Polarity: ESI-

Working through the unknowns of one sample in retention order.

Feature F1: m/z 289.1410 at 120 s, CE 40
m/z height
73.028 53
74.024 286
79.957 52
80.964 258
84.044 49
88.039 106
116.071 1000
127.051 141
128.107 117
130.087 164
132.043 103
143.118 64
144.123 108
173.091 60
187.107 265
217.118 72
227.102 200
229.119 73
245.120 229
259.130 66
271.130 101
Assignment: Neutral losses: H2O to 271.130. Candidate ion formulas, none certain: C13H17N6O2-, score 0.65; C12H21N2O6-, score 0.35. If C13H17N6O2-: assigned ions: 271.130 C13H15N6O-, 259.130 C12H15N6O-, 229.119 C11H13N6-, 227.102 C11H11N6-, 217.118 C10H13N6-, 130.087 C6H12NO2-, 128.107 C7H14NO-, 127.051 C5H7N2O2-, 116.071 C5H10NO2-, 88.039 C3H6NO2-, 84.044 C4H6NO-, 74.024 C2H4NO2-.

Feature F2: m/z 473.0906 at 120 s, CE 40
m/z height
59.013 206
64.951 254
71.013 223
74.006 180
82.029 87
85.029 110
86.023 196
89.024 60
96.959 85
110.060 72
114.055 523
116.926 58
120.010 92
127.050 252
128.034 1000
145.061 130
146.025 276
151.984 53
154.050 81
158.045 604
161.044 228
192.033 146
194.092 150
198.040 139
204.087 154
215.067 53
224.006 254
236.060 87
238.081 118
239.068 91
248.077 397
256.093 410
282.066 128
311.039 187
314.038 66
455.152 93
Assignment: Small ions: 128.034 C5H6NO3-, 114.055 C5H8NO2-, 89.024 C3H5O3-, 86.023 C3H4NO2-, 85.029 C4H5O2-, 82.029 C4H4NO-, 71.013 C3H3O2-, 59.013 C2H3O2-. Candidate ion formulas, none certain: C15H25N2O11S2-, score 0.23.

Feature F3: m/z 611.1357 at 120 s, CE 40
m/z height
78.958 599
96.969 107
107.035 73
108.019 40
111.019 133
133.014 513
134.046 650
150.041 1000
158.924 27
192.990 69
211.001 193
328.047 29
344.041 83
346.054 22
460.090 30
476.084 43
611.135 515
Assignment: [M-H]- of C20H25N10O11P; a weak lead is Nc1nc2c(ncn2C2OC(COP(=O)(O)OC3C(CO)OC(n4cnc5c(N)ncnc54)C3O)C(O)C2O)c(=O)[nH]1 or something close to it. Class: Purine nucleotides.
Assigned peaks: 611.135 precursor; 150.041 C5H4N5O-; 111.019 C4H3N2O2-; 108.019 C4H2N3O-; 96.969 H2O4P-; 78.958 O3P-
Ranked candidates for C20H25N10O11P [M-H]-: Nc1nc2c(ncn2C2OC(COP(=O)(O)OC3C(CO)OC(n4cnc5c(N)ncnc54)C3O)C(O)C2O)c(=O)[nH]1, p=24%; Nc1nc2c(ncn2C2OC(CO)C(O)C2OP(=O)(O)OCC2OC(n3cnc4c(N)ncnc43)C(O)C2O)c(=O)[nH]1, p=17%; Nc1nc2c(ncn2C2OC(CO)C(OP(=O)(O)OCC3OC(n4cnc5c(N)ncnc54)C(O)C3O)C2O)c(=O)[nH]1, p=11%; something else, p=48%

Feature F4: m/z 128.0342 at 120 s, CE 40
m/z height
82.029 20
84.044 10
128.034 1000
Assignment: The ion is C5H6NO3-. Class: Carboxylic acids and derivatives. May be an in-source fragment.
Assigned peaks: 128.034 precursor; 84.044 C4H6NO- loss of CO2; 82.029 C4H4NO- loss of CH2O2

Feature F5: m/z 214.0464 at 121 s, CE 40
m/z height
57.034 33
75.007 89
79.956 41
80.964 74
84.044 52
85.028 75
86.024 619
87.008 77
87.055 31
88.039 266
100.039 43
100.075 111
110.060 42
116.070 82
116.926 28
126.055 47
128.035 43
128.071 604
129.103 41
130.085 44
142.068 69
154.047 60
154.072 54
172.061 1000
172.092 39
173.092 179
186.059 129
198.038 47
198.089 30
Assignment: Small ions: 116.070 C5H10NO2-, 88.039 C3H6NO2-, 87.008 C3H3O3-, 86.024 C3H4NO2-, 84.044 C4H6NO-, 75.007 C2H3O3-.

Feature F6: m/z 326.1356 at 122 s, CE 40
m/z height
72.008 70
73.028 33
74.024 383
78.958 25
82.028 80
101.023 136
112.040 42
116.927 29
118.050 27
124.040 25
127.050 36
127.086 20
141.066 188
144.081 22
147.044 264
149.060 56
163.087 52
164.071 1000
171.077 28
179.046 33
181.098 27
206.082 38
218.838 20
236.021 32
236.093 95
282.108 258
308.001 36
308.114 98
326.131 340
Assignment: Candidate ion formulas, none certain: C14H20N3O6-, score 0.63. The first would be C14H21N3O6 as [M-H]-. If C14H20N3O6-: fragment formulas: 282.108 C12H16N3O5-, 164.071 C9H10NO2-, 163.087 C9H11N2O-, 149.060 C9H9O2-, 147.044 C9H7O2-, 141.066 C6H9N2O2-, 112.040 C5H6NO2-, 101.023 C4H5O3-, 82.028 C4H4NO-, 74.024 C2H4NO2-, 72.008 C2H2NO2-. The spectrum may be mixed.

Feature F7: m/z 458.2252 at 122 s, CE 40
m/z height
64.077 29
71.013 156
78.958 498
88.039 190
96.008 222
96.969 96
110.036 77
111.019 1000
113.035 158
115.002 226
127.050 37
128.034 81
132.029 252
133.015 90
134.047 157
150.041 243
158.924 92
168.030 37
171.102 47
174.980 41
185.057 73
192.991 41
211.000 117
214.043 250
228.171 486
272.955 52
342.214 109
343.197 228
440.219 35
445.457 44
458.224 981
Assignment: Small ions: 128.034 C5H6NO3-, 115.002 C4H3O4-, 88.039 C3H6NO2-, 71.013 C3H3O2-.

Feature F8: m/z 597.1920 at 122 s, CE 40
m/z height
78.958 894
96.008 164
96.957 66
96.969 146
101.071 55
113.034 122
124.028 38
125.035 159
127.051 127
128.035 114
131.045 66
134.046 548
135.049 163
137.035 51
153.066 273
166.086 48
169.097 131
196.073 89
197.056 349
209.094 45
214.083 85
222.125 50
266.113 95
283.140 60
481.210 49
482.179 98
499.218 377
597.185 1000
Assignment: Small ions: 101.071 C4H9N2O-, 96.008 C4H2NO2-.

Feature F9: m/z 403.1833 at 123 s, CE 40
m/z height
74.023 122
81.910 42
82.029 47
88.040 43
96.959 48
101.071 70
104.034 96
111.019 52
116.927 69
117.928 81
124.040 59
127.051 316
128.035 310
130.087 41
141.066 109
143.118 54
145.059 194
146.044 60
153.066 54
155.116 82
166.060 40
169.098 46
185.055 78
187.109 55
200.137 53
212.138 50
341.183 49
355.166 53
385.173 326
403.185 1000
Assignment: Small ions: 128.035 C5H6NO3-, 104.034 C3H6NO3-, 101.071 C4H9N2O-, 88.040 C3H6NO2-, 82.029 C4H4NO-, 74.023 C2H4NO2-. Possible markers: 74.023 (glycinate). Candidate ion formulas, none certain: C17H23N8O4-, score 0.18.

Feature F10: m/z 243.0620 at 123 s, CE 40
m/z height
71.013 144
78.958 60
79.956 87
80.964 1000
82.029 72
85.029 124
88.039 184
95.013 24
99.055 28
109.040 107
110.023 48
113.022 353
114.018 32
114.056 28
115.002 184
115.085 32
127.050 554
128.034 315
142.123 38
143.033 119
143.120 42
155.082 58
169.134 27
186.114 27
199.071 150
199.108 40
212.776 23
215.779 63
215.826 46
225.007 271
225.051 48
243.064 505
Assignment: The ion is C9H11N2O6-. The spectrum may be mixed.
Assigned peaks: 225.051 C9H9N2O5- loss of H2O; 199.071 C8H11N2O4- loss of CO2; 155.082 C7H11N2O2- loss of C2O4; 143.033 C6H7O4-; 128.034 C5H6NO3-; 127.050 C5H7N2O2-; 115.002 C4H3O4-; 113.022 C5H5O3-; 110.023 C5H4NO2-; 109.040 C5H5N2O-; 88.039 C3H6NO2-; 85.029 C4H5O2-; 82.029 C4H4NO-; 71.013 C3H3O2-

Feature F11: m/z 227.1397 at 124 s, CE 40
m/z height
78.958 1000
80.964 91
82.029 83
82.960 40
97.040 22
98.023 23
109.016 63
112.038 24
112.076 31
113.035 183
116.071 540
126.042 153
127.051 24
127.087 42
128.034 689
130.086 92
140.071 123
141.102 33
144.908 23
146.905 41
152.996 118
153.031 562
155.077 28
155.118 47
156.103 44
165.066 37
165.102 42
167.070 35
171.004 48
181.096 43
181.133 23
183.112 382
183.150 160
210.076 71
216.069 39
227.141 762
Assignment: Small ions: 128.034 C5H6NO3-, 116.071 C5H10NO2-, 82.029 C4H4NO-. The spectrum may be mixed.

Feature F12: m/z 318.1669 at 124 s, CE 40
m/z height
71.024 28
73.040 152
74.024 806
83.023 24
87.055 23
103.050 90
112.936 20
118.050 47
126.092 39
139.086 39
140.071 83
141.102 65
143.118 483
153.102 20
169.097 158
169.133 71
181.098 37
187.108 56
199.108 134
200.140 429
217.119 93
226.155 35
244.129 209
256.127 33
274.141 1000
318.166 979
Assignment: The ion is C13H24N3O6-.
Assigned peaks: 318.166 precursor; 244.129 C10H18N3O4- loss of C3H6O2; 217.119 C9H17N2O4-; 200.140 C9H18N3O2-; 199.108 C9H15N2O3-; 187.108 C8H15N2O3-; 169.133 C9H17N2O-; 169.097 C8H13N2O2-; 143.118 C7H15N2O-; 141.102 C7H13N2O-; 140.071 C7H10NO2-; 118.050 C4H8NO3-; 103.050 C3H7N2O2-; 74.024 C2H4NO2-; 73.040 C2H5N2O-

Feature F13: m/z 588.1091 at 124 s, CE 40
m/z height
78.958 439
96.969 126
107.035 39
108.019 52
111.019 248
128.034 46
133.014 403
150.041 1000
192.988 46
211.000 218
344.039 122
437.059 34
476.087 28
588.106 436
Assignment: C19H23N7O13P-; most likely C19H24N7O13P as [M-H]-. No structure assigned. Class: Purine nucleotides.
Assigned peaks: 588.106 precursor; 192.988 C5H6O6P-; 150.041 C5H4N5O-; 128.034 C5H6NO3-; 111.019 C4H3N2O2-; 108.019 C4H2N3O-; 96.969 H2O4P-; 78.958 O3P-
Ranked candidates for C19H24N7O13P [M-H]-: Nc1nc2c(ncn2C2OC(CO)C(OP(=O)(O)OCC3OC(n4ccc(=O)[nH]c4=O)C(O)C3O)C2O)c(=O)[nH]1, p=30%; Nc1nc2c(ncn2C2OC(COP(=O)(O)OC3C(CO)OC(n4ccc(=O)[nH]c4=O)C3O)C(O)C2O)c(=O)[nH]1, p=9%; N=c1nc(O)c2ncn(C3OC(COP(=O)(O)OC4C(O)C(CO)OC4n4ccc(O)nc4=O)C(O)C3O)c2[nH]1, p=7%; something else, p=54%

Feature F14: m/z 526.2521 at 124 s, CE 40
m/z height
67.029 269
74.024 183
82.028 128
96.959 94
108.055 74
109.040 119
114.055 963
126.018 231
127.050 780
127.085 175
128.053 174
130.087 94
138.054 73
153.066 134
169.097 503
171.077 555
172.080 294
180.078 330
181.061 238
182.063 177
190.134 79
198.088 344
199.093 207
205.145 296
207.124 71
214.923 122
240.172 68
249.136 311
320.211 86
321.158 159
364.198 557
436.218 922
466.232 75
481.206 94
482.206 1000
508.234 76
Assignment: C23H36N5O9-; most likely C23H37N5O9 as [M-H]-. No structure assigned. Class: Carboxylic acids and derivatives. A better scan would help confirm this. The spectrum may be mixed.
Assigned peaks: 508.234 C23H34N5O8- loss of H2O; 482.206 C22H32N3O9- loss of CH4N2; 436.218 C20H30N5O6- loss of C3H6O3; 321.158 C20H21N2O2-; 320.211 C21H26N3-; 249.136 C17H17N2-; 207.124 C10H15N4O-; 205.145 C11H17N4-; 199.093 C5H15N2O6-; 198.088 C8H12N3O3-; 190.134 C11H16N3-; 181.061 C8H9N2O3-; 171.077 C7H11N2O3-; 169.097 C8H13N2O2-; 153.066 C7H9N2O2-; 138.054 C7H8NO2-; 130.087 C6H12NO2-; 127.050 C5H7N2O2-; 126.018 C5H4NO3-; 114.055 C5H8NO2-; 109.040 C5H5N2O-; 108.055 C5H6N3-; 74.024 C2H4NO2-; 67.029 C3H3N2-

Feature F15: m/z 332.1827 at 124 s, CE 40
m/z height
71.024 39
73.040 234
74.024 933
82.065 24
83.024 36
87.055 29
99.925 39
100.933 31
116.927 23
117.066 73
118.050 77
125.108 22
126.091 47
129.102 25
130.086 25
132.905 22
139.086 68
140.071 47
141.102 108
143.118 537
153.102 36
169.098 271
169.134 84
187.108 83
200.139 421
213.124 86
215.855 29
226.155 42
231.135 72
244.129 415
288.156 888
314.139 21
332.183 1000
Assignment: Neutral losses: C5H8O4 to 200.139. Candidate ion formulas, none certain: C14H26N3O6-, score 0.62. The first would be C14H27N3O6 as [M-H]-. If C14H26N3O6-: assigned ions: 231.135 C10H19N2O4-, 226.155 C11H20N3O2-, 213.124 C10H17N2O3-, 200.139 C9H18N3O2-, 187.108 C8H15N2O3-, 169.134 C9H17N2O-, 169.098 C8H13N2O2-, 143.118 C7H15N2O-, 141.102 C7H13N2O-, 140.071 C7H10NO2-, 139.086 C7H11N2O-, 126.091 C7H12NO-, 118.050 C4H8NO3-, 117.066 C4H9N2O2-, 74.024 C2H4NO2-, 73.040 C2H5N2O-, 71.024 C2H3N2O-.
